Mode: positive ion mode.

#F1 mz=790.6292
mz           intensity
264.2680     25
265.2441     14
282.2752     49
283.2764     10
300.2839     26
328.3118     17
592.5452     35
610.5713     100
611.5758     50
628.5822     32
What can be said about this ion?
Tentative composition C44H89NO8P+. Confidence 0.80. Observed at 10.2 min.
Assigned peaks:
264.2680 C18H34N+
611.5758 C42H75O2+
628.5822 C38H79NO3P+

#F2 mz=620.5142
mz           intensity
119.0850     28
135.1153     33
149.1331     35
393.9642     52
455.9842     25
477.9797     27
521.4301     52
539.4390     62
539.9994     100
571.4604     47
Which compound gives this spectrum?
Low-mass fragments fit 149.1331 C11H17+, 119.0850 C9H11+. No confident formula. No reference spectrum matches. Observed at 10.3 min.

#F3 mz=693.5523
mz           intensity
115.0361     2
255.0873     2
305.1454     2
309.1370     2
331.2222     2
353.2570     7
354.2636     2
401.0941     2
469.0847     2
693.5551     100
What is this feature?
Tentative formulas, best first: C37H78N2O7P+ 0.08. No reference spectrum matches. Observed at 10.8 min.

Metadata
Sample origin: Mus musculus
Acquired on: impact
Extract: methanol-water (1:1)
Health: healthy
Method: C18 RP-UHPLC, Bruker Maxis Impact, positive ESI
Material: caecum tissue
Dataset: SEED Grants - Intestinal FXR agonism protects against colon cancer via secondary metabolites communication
